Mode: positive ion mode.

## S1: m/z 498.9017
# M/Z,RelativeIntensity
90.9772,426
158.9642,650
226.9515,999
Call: Reads as salt cluster ion (C7H3O10F6Na6+). Eluted at 1.8 min.

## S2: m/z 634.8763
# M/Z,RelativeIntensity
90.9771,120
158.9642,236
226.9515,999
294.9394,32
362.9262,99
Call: Reads as inorganic or metal-containing ion. Eluted at 1.8 min.

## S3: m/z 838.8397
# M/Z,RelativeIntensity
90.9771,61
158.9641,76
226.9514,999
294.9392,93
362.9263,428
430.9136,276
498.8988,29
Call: Reads as salt cluster ion (C12H8O20F6Na11+). Eluted at 1.8 min.

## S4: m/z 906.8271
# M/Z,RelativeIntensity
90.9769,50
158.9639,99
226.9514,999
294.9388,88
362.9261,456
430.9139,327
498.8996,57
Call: Reads as salt cluster ion (C13H13O26Na14+). Eluted at 1.8 min.

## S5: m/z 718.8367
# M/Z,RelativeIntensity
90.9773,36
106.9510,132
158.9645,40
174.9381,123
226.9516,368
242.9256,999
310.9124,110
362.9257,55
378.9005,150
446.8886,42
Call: Reads as salt cluster ion (C10H10O20Na10K+). Eluted at 1.8 min.

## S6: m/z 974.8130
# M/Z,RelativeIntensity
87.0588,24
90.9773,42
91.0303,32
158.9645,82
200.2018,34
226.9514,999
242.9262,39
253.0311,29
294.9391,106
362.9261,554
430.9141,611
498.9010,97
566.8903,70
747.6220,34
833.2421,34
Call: Reads as salt cluster ion (C14H14O28Na15+). Eluted at 1.8 min.

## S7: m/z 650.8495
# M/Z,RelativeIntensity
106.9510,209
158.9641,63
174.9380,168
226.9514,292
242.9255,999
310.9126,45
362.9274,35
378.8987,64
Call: Reads as inorganic or metal-containing ion. Eluted at 1.8 min.

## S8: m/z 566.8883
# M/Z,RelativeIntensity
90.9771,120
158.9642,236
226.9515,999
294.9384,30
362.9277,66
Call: Reads as inorganic or metal-containing ion. Eluted at 1.8 min.

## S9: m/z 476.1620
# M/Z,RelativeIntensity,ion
74.0244,40,
85.0290,45,C4H5O2+
88.0398,119,
97.0288,42,C5H5O2+
116.0345,101,
127.0392,50,C6H7O3+
134.0449,999,
145.0494,66,C6H9O4+
Call: Ion formula probably C16H30NO15+. This scan alone may not settle the call. Eluted at 1.8 min.

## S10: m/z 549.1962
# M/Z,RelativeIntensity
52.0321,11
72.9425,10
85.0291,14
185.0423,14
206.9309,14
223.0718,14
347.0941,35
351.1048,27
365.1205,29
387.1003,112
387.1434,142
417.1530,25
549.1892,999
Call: Mass differences fit C5H8O4 to 417.1530, C6H10O5 to 387.1434. Small ions: 85.0291 C4H5O2+. Eluted at 3.4 min.

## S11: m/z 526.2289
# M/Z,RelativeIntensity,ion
85.0289,25,
137.0598,161,C8H9O2+
149.0597,27,
151.0754,196,C9H11O2+
175.0754,109,C11H11O2+
193.0860,24,
271.0964,104,C16H15O4+
273.1122,116,C16H17O4+
281.1169,22,
299.1278,303,C18H19O4+
317.1383,999,C18H21O5+
Call: Tentatively 4,7'-Epoxy-3'-methoxy-4',5,9,9'-lignanetetrol 9'-glucoside, COc1cc(C2Oc3c(O)cc(CCCO)cc3C2COC2OC(CO)C(O)C(O)C2O)ccc1O or a related isomer (C25H32O11, [M+NH4]+). Class: 2-arylbenzofuran flavonoids. Eluted at 3.8 min.
Ranked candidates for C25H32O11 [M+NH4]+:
4,7'-Epoxy-3'-methoxy-4',5,9,9'-lignanetetrol 9'-glucoside, COc1cc(C2Oc3c(O)cc(CCCO)cc3C2COC2OC(CO)C(O)C(O)C2O)ccc1O: 0.28
Massonianoside D, COc1cc(C2Oc3c(O)cc(CCCO)cc3C2CO)ccc1OC1OC(CO)C(O)C(O)C1O: 0.04
not listed: 0.68

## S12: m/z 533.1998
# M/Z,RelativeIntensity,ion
71.0497,13,
85.0290,25,C4H5O2+
95.0858,39,C7H11+
113.0600,42,C6H9O2+
123.0810,35,C8H11O+
129.0548,14,
135.1167,24,C10H15+
149.0961,62,C10H13O+
161.1324,39,C12H17+
163.1116,23,C11H15O+
165.1276,15,C11H17O+
189.1274,65,C13H17O+
204.0755,17,
207.1381,353,C13H19O2+
225.1485,25,C13H21O3+
321.0930,12,
401.1574,345,C20H26NaO7+ (loss of C5H8O4)
533.1998,999,C25H34NaO11+ precursor
Call: Ion formula probably C25H34NaO11+. Eluted at 3.9 min.

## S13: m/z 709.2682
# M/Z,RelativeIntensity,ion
85.0287,9,C4H5O2+
116.1558,8,
156.8164,8,
194.1114,9,
203.0526,37,C6H12NaO6+
311.7798,9,
350.1343,54,C16H23NaO7+•
351.1407,16,C16H24NaO7+
499.1946,128,C25H32NaO9+
529.2062,44,C26H34NaO10+ (loss of C6H12O6)
547.2155,103,C26H36NaO11+ (loss of C6H10O5)
603.6965,9,
674.2541,11,
709.2675,999,C32H46NaO16+ precursor
Call: Tentatively Secoisolariciresinol diglucoside, COc1cc(CC(COC2OC(CO)C(O)C(O)C2O)C(COC2OC(CO)C(O)C(O)C2O)Cc2ccc(O)c(OC)c2)ccc1O or a related isomer (C32H46O16, [M+Na]+). Eluted at 4.1 min.
Ranked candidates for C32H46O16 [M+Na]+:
Secoisolariciresinol diglucoside, COc1cc(CC(COC2OC(CO)C(O)C(O)C2O)C(COC2OC(CO)C(O)C(O)C2O)Cc2ccc(O)c(OC)c2)ccc1O: 0.56
not listed: 0.44

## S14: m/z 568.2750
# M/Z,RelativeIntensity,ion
90.0431,74,
137.0599,115,C8H9O2+
151.0759,175,C9H11O2+
157.0647,59,C11H9O+
219.1019,103,C13H15O3+
285.1125,94,C17H17O4+
287.1276,235,C17H19O4+
313.1438,315,C19H21O4+
331.1541,999,C19H23O5+
344.2371,74,C25H30N+
403.8450,73,
527.2192,86,
Call: Ion C28H42NO11+, likely [M+NH4]+ of C28H38O11; structure open. Eluted at 4.4 min.

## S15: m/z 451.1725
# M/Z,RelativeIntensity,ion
73.0291,108,C3H5O2+
81.0341,134,C5H5O+
83.0498,36,
99.0446,45,C5H7O2+
109.0288,75,C6H5O2+
127.0392,40,C6H7O3+
175.0869,42,C10H11N2O+
191.0816,435,C10H11N2O2+
271.1081,50,C15H15N2O3+ (loss of C6H12O6)
289.1181,141,C15H17N2O4+ (loss of C6H10O5)
307.1289,375,C15H19N2O5+ (loss of C6H8O4)
319.0450,999,C15H11O8+ (loss of C6H16N2O)
325.1395,184,C15H21N2O6+ (loss of C6H6O3)
331.1289,160,C17H19N2O5+ (loss of C4H8O4)
349.1397,83,C17H21N2O6+ (loss of C4H6O3)
397.1400,71,C21H21N2O6+ (loss of 3 H2O)
415.1502,103,C21H23N2O7+ (loss of 2 H2O)
433.1604,75,C21H25N2O8+ (loss of H2O)
Call: Ion formula probably C21H27N2O9+. Eluted at 4.4 min.

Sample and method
Source: Pinus banksiana
MS platform: Orbitrap Fusion
Setting: botanical garden, adult live plants
Material: leaf
Data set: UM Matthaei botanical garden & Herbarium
